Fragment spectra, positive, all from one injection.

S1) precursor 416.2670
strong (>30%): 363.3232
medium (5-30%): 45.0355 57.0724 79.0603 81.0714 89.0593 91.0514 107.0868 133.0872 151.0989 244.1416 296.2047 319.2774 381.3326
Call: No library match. Formula: undetermined. By mass alone: 107.0868 C8H11+, 89.0593 C4H9O2+, 81.0714 C6H9+. Possible markers: 89.0593 (polyethylene glycol unit). Elutes at 7.9 min.

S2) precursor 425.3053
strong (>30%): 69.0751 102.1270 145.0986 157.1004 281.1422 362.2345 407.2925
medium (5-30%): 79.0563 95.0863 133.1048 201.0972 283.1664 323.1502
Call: Tentative composition C28H41O3+. This ion alone may not settle the call. Elutes at 7.8 min.

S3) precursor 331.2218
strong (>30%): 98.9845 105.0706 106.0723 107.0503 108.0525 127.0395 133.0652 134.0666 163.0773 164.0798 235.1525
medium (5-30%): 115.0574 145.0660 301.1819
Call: Tentative composition C19H32NaO3+. This ion alone may not settle the call. Estimated probability 0.76. Elutes at 7.9 min.
Peak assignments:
105.0706 C8H9+
107.0503 C7H7O+
127.0395 C6H7O3+
133.0652 C9H9O+
145.0660 C10H9O+

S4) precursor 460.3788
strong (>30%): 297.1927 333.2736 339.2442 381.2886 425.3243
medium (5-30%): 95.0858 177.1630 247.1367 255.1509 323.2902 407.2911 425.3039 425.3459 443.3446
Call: Tentative composition C29H50NO3+. This ion alone may not settle the call. Much of the strong signal is not assigned to this ion. Elutes at 7.8 min.

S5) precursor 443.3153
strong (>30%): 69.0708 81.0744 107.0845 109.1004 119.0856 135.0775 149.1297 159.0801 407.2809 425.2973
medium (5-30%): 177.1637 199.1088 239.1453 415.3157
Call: Tentative composition C28H43O4+. Elutes at 7.9 min.

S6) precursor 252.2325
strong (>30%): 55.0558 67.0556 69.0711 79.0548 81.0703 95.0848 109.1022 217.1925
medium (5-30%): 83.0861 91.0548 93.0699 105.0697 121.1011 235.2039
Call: A weak lead: FA 16:2 amide, C16H29NO, [M+H]+. Estimated probability 0.53. Elutes at 7.8 min.
Peak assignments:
55.0558 C4H7+
67.0556 C5H7+
69.0711 C5H9+
79.0548 C6H7+
81.0703 C6H9+
83.0861 C6H11+
91.0548 C7H7+
93.0699 C7H9+
95.0848 C7H11+
105.0697 C8H9+
109.1022 C8H13+
121.1011 C9H13+
235.2039 C16H27O+ (NH3 lost)

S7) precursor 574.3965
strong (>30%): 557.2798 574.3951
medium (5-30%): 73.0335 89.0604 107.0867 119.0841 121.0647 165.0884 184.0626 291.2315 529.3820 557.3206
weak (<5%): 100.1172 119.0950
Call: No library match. Formula: undetermined. By mass alone: 107.0867 C8H11+, 89.0604 C4H9O2+. Possible markers: 89.0604 (polyethylene glycol unit). Elutes at 7.8 min.

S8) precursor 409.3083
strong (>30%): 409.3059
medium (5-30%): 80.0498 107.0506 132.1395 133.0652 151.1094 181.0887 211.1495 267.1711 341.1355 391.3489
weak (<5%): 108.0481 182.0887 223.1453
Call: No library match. Candidate ion formulas, none certain: C23H41N2O4+ (score 0.24, explains 57%). By mass alone: 132.1395 C7H18NO+, 80.0498 C5H6N+. Elutes at 7.9 min.

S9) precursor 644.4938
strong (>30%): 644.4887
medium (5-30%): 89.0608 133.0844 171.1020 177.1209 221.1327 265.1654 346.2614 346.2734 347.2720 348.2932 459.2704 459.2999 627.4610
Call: Ion formula C32H70NO11+; adduct and structure open. This scan alone may not settle the call. Estimated probability 0.94. Elutes at 7.8 min.
Peak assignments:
89.0608 C4H9O2+
171.1020 C9H15O3+
221.1327 C17H17+
265.1654 C12H25O6+
346.2614 C18H36NO5+
346.2734 C22H36NO2+
347.2720 C26H35+
348.2932 C22H38NO2+
644.4887 C32H70NO11+ (precursor)

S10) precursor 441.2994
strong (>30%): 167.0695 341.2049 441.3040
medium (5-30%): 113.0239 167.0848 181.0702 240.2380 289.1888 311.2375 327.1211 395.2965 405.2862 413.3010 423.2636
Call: Ion formula C28H41O4+; adduct and structure open. This scan alone may not settle the call. Elutes at 8.0 min.

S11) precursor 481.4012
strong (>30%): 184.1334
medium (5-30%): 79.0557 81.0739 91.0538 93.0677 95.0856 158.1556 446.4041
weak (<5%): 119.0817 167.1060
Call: Tentative composition C28H53N2O4+. This scan alone may not settle the call. Estimated probability 0.82. Elutes at 7.9 min.
Peak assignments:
79.0557 C6H7+
91.0538 C7H7+
95.0856 C7H11+
119.0817 C4H11N2O2+
158.1556 C9H20NO+
167.1060 C10H15O2+
184.1334 C10H18NO2+

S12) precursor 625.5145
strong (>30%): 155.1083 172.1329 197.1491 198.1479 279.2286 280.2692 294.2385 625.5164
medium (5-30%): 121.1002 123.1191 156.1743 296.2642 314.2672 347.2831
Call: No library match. Formula: undetermined. By mass alone: 156.1743 C10H22N+, 155.1083 C9H15O2+. Elutes at 7.9 min.

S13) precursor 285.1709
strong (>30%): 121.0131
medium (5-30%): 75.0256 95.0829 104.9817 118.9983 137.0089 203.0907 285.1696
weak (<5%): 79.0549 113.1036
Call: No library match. Candidate ion formulas, none certain: C15H25O5+ (score 0.48, explains 70%). Elutes at 7.8 min.

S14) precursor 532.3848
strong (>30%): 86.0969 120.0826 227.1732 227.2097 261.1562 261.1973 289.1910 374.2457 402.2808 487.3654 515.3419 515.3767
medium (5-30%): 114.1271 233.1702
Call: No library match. Formula: undetermined. Neutral losses: CH3NO to 487.3654. By mass alone: 114.1271 C7H16N+, 86.0969 C5H12N+. Possible markers: 86.0969 (leucine or isoleucine immonium). Elutes at 8.0 min.

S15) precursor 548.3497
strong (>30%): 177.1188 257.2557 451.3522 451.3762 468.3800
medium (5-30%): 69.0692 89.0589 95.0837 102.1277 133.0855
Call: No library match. Formula: undetermined. By mass alone: 102.1277 C6H16N+, 89.0589 C4H9O2+, 69.0692 C5H9+. Possible markers: 89.0589 (polyethylene glycol unit). Elutes at 7.9 min.

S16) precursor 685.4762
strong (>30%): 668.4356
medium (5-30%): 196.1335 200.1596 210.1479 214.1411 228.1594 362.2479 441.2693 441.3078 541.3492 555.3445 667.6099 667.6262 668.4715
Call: C35H65N4O9+; most likely C35H61N3O9 as [M+NH4]+. No structure assigned. Elutes at 7.8 min.

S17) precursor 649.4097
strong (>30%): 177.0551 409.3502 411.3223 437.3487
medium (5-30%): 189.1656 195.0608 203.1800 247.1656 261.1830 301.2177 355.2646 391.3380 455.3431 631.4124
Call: Ion formula C40H57O7+; adduct and structure open. Class: Prenol lipids. Estimated probability 0.99. Elutes at 8.0 min.
Peak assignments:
177.0551 C10H9O3+
189.1656 C14H21+
203.1800 C15H23+
261.1830 C17H25O2+
301.2177 C20H29O2+
355.2646 C24H35O2+
391.3380 C29H43+
409.3502 C29H45O+
411.3223 C28H43O2+

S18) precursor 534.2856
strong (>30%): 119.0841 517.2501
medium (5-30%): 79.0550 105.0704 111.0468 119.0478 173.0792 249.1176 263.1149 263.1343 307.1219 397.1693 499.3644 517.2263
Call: Tentative composition C32H40NO6+. This ion alone may not settle the call. Estimated probability 0.52. Elutes at 7.8 min.
Peak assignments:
79.0550 C6H7+
105.0704 C8H9+
119.0478 C8H7O+
119.0841 C9H11+

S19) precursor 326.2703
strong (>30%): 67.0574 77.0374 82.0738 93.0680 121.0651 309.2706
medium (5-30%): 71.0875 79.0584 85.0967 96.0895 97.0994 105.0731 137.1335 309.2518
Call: Ion formula C19H36NO3+; adduct and structure open. This scan alone may not settle the call. Much of the strong signal is not assigned to this ion. Elutes at 7.8 min.

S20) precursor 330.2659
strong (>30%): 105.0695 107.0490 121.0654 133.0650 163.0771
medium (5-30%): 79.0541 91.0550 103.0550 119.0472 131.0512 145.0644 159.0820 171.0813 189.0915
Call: Tentative composition C18H36NO4+. Estimated probability 0.77. Elutes at 7.9 min.
Peak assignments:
79.0541 C6H7+
91.0550 C7H7+
103.0550 C8H7+
105.0695 C8H9+
107.0490 C7H7O+
121.0654 C8H9O+
133.0650 C9H9O+
145.0644 C10H9O+
159.0820 C11H11O+

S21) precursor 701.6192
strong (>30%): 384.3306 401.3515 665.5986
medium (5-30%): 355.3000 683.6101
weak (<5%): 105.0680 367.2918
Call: [M+H]+ of C44H80N2O4; a weak lead is CCCCCCC(O)CCCCCCCCCCC(=O)NCc1cccc(CNC(=O)CCCCCCCCCCC(O)CCCCCC)c1 or something close to it. Class: Fatty Acyls. Estimated probability 0.55. Elutes at 7.9 min.
Chance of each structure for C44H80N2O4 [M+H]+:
0.55 CCCCCCC(O)CCCCCCCCCCC(=O)NCc1cccc(CNC(=O)CCCCCCCCCCC(O)CCCCCC)c1
0.05 CCCCCCC(O)CCCCCCCCCCC(=O)NCc1ccc(CNC(=O)CCCCCCCCCCC(O)CCCCCC)cc1
0.40 something else
Peak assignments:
355.3000 C25H39O+
401.3515 C26H45N2O+
665.5986 C44H77N2O2+ (2 H2O lost)
683.6101 C44H79N2O3+ (H2O lost)

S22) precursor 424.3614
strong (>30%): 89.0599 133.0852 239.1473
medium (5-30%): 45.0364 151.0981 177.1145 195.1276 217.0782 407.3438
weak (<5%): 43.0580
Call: [M+NH4]+ of C22H46O6; probably Laureth-5, CCCCCCCCCCCCOCCOCCOCCOCCOCCO or a near isomer. Class: Organooxygen compounds. Estimated probability 0.76. Elutes at 8.0 min.
Chance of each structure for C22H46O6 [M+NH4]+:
0.48 Laureth-5, CCCCCCCCCCCCOCCOCCOCCOCCOCCO
0.17 CCCCCCCCCCC(C)OCCOCCOCCOCCOCCO
0.09 CCCCCCCCCC(CC)OCCOCCOCCOCCOCCO
0.04 CCCCCCCC(CCCC)OCCOCCOCCOCCOCCO
0.22 something else
Peak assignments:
239.1473 C10H23O6+

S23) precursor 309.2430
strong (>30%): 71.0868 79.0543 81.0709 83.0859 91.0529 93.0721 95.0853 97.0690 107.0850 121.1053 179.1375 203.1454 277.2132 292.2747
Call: Ion formula C19H33O3+; adduct and structure open. Elutes at 7.8 min.

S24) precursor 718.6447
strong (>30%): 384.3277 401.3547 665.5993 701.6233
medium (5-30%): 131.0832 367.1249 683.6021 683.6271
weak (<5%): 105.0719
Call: C44H84N3O4+; most likely C44H80N2O4 as [M+NH4]+. No structure assigned. Estimated probability 0.71. Elutes at 7.9 min.
Chance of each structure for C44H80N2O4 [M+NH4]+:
0.30 CCCCCCC(O)CCCCCCCCCCC(=O)NCc1cccc(CNC(=O)CCCCCCCCCCC(O)CCCCCC)c1
0.08 CCCCCCC(O)CCCCCCCCCCC(=O)NCc1ccc(CNC(=O)CCCCCCCCCCC(O)CCCCCC)cc1
0.62 something else
Peak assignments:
384.3277 C26H42NO+
401.3547 C26H45N2O+
665.5993 C44H77N2O2+ (2 H2O + NH3 lost)
701.6233 C44H81N2O4+ (NH3 lost)

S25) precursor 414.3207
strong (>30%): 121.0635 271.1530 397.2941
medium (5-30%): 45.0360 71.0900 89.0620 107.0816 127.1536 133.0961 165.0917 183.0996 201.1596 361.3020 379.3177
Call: C23H44NO5+; most likely C23H40O5 as [M+NH4]+. No structure assigned. This scan alone may not settle the call. Estimated probability 0.93. Elutes at 7.8 min.
Chance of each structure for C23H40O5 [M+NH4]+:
0.31 CCCCCCC(C)(C)c1ccc(OCCOCCOCCOCCO)cc1
0.05 nonoxynol 4, CCCCCCCCCc1ccc(OCCOCCOCCOCCO)cc1
0.64 something else
Peak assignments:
121.0635 C8H9O+
165.0917 C10H13O2+
271.1530 C14H23O5+
397.2941 C23H41O5+ (NH3 lost)

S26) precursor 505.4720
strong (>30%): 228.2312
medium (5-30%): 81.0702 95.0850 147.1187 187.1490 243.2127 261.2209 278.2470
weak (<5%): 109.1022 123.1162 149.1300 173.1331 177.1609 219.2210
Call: Tentative composition C32H61N2O2+. Estimated probability 0.68. Elutes at 8.0 min.
Chance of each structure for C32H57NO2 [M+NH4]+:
0.20 CCC=CCC=CCC=CCCCCCCCC(=O)NC(=O)CCCCCCCCCCCCC (in silico)
0.80 something else
Peak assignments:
81.0702 C6H9+
95.0850 C7H11+
149.1300 C6H17N2O2+
187.1490 C14H19+
228.2312 C14H30NO+
243.2127 C18H27+
261.2209 C18H29O+
278.2470 C18H32NO+

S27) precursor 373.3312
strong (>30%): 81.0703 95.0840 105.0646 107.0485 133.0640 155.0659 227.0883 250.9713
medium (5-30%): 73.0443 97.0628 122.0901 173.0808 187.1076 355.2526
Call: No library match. Formula: undetermined. By mass alone: 105.0646 C3H9N2O2+, 81.0703 C6H9+. Elutes at 7.8 min.

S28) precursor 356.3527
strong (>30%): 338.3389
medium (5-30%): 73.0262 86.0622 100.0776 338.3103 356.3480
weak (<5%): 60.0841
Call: Tentative composition C22H46NO2+. This scan alone may not settle the call. Estimated probability 0.78. Elutes at 7.9 min.
Peak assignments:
338.3389 C22H44NO+ (H2O lost)

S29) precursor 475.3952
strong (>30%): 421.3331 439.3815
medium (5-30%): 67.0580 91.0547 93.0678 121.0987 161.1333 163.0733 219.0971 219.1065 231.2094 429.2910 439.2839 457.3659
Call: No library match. Formula: undetermined. By mass alone: 161.1333 C12H17+, 91.0547 C7H7+. Possible markers: 91.0547 (benzyl or tropylium). Elutes at 7.9 min.

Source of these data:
Source given for the study: unidentified soil organisms
Instrument: TripleTOF 5600
Method: positive mode, TripleTOF 5600
Material: soil
Study: Nitrogen deposition soil samples
Tags: untargeted soil metabolomics
Accession: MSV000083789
